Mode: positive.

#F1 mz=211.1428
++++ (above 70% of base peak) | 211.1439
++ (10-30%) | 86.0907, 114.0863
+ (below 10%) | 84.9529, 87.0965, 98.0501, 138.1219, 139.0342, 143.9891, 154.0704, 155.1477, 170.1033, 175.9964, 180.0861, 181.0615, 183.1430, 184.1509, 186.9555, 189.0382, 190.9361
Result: Best ion formula, uncertain: C11H19N2O2+. Eluted at 2.3 min.

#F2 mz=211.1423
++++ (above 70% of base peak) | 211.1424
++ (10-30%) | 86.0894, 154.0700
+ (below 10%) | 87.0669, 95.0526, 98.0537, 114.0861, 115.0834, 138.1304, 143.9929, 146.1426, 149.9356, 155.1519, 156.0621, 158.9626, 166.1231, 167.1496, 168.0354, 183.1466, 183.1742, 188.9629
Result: Best ion formula, uncertain: C11H19N2O2+. A better scan would help confirm this. Eluted at 2.1 min.

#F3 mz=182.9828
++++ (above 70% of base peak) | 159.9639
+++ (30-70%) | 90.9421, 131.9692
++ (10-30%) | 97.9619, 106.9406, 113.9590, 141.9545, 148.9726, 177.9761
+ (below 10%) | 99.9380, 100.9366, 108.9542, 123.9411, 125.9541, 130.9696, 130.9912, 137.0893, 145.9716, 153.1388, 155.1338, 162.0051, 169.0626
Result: Reads as inorganic or metal-containing ion. (p = 0.80). Eluted at 1.9 min.

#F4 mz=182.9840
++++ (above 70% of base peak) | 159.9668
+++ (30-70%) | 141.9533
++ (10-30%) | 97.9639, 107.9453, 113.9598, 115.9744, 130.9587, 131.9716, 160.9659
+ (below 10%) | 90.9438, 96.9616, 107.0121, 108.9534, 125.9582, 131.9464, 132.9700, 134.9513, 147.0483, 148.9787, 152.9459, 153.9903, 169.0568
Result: Reads as inorganic or metal-containing ion. A better scan would help confirm this. (p = 0.73). Eluted at 2.4 min.

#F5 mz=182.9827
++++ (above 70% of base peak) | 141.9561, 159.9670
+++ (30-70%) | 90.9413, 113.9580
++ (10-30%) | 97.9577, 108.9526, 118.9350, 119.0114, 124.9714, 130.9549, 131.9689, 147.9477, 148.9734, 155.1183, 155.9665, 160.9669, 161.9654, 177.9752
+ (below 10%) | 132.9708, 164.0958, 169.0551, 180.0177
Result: Reads as inorganic or metal-containing ion. (p = 0.80). Eluted at 2.0 min.

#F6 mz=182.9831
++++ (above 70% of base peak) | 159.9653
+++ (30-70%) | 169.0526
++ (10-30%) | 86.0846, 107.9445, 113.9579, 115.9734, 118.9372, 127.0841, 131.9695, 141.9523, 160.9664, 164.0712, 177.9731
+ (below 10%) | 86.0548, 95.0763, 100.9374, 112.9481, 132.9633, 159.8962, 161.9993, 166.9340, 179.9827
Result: Reads as inorganic or metal-containing ion. A better scan would help confirm this. (p = 0.77). Eluted at 2.4 min.

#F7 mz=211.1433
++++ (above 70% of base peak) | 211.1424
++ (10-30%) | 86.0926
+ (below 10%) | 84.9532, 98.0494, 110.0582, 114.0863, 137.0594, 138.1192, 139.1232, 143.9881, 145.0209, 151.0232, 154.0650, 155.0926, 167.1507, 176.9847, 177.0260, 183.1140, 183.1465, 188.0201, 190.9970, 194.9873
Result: Best ion formula, uncertain: C11H19N2O2+. Eluted at 2.1 min.

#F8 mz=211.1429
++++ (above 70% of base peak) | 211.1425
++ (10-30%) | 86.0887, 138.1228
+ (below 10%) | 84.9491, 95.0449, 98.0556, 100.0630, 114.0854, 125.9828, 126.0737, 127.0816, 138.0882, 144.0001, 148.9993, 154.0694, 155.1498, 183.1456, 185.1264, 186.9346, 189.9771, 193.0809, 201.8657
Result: Best ion formula, uncertain: C11H19N2O2+. Eluted at 1.9 min.

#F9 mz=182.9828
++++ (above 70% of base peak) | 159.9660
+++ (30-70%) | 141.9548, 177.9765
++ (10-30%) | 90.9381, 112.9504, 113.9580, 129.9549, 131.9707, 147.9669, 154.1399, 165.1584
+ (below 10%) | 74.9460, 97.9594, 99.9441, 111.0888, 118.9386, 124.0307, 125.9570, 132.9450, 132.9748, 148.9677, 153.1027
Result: Reads as inorganic or metal-containing ion. (p = 0.80). Eluted at 2.3 min.

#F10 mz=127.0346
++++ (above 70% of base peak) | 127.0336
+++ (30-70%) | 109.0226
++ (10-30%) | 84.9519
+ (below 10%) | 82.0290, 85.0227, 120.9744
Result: Mass differences fit H2O to 109.0226. No confident formula. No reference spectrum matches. Eluted at 2.1 min.

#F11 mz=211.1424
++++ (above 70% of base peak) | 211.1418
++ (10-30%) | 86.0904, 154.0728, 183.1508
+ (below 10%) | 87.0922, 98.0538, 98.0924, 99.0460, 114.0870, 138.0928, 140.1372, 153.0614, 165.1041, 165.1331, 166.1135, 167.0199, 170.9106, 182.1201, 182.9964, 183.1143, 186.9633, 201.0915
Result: Composition C11H19N2O2+; not identified further. A better scan would help confirm this. Eluted at 1.8 min.

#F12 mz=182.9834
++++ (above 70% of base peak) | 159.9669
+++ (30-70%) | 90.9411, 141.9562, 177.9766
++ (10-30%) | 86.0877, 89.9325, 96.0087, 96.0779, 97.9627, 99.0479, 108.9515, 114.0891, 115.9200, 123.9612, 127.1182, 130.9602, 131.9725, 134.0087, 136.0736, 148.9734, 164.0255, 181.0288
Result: Reads as inorganic or metal-containing ion. A better scan would help confirm this. (p = 0.78). Eluted at 2.3 min.

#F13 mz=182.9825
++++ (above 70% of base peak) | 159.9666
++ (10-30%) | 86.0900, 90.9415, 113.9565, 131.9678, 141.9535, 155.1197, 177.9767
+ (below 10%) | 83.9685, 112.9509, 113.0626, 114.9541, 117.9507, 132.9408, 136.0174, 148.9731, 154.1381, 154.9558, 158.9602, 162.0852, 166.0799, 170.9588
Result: Reads as inorganic or metal-containing ion. A better scan would help confirm this. (p = 0.77). Eluted at 2.1 min.

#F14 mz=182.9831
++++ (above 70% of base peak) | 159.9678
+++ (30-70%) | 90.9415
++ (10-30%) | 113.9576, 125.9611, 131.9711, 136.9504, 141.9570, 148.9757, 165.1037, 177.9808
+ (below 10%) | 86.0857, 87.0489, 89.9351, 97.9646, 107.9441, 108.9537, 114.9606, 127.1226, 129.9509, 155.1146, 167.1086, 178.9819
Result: Reads as inorganic or metal-containing ion. (p = 0.80). Eluted at 1.8 min.

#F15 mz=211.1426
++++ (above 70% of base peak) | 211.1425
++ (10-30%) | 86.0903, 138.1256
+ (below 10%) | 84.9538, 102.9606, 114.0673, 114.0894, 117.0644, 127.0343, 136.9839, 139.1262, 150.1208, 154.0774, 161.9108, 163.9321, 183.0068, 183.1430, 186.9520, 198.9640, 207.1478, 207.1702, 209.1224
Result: Composition C11H19N2O2+; not identified further. A better scan would help confirm this. Eluted at 1.9 min.

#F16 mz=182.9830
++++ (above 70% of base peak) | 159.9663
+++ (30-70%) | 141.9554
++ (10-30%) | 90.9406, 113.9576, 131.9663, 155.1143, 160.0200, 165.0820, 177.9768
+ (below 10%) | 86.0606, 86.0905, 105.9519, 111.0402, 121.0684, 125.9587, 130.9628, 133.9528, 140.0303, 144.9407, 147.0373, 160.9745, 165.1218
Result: Reads as inorganic or metal-containing ion. A better scan would help confirm this. (p = 0.78). Eluted at 2.3 min.

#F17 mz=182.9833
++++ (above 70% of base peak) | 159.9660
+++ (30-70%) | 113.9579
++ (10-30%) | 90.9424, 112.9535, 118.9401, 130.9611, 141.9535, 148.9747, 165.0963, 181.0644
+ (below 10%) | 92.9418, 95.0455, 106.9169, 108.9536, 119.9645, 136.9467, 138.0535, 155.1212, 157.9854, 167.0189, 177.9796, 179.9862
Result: Reads as inorganic or metal-containing ion. (p = 0.80). Eluted at 2.3 min.

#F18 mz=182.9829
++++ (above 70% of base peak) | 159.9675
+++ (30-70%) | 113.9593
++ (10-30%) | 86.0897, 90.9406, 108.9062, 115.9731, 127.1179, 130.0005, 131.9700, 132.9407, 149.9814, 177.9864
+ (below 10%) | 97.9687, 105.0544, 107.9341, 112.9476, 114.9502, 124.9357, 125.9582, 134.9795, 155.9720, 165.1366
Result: Reads as inorganic or metal-containing ion. A better scan would help confirm this. (p = 0.78). Eluted at 2.3 min.

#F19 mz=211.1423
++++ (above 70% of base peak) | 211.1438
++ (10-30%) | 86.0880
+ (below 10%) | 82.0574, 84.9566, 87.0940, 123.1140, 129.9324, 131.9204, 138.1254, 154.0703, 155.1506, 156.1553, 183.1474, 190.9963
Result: Best ion formula, uncertain: C11H19N2O2+. A better scan would help confirm this. Eluted at 2.4 min.

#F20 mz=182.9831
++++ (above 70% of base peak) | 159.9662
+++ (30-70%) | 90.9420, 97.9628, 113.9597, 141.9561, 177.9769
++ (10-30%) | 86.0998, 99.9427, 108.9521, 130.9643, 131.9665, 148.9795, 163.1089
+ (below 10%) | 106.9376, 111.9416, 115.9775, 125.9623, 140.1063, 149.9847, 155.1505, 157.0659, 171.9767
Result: Reads as inorganic or metal-containing ion. (p = 0.80). Eluted at 1.9 min.

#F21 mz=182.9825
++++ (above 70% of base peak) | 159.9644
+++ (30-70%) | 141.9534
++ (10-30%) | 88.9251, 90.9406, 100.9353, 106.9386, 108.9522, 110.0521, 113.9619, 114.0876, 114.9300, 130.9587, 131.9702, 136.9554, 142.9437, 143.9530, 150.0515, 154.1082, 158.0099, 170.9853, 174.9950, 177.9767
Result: Reads as inorganic or metal-containing ion. A better scan would help confirm this. (p = 0.72). Eluted at 2.4 min.

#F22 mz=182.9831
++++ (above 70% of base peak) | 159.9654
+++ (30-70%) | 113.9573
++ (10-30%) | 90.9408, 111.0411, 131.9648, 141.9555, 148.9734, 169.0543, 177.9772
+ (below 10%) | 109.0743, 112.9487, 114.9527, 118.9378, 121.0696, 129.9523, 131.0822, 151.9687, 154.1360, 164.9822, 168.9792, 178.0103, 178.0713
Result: Reads as inorganic or metal-containing ion. A better scan would help confirm this. (p = 0.78). Eluted at 1.9 min.

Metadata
Study organism: Homo sapiens
Mass spectrometer: maXis
Study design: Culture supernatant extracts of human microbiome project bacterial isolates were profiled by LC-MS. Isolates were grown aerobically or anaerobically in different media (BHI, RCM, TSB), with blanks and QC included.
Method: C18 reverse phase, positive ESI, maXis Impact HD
Material: culture supernatant
Setting: aerobic
Strain: Enterococcus faecalis TX1322
Medium: tryptic soy broth
Extract: SPE, 100% methanol elution
Data set: HMP cultures full set
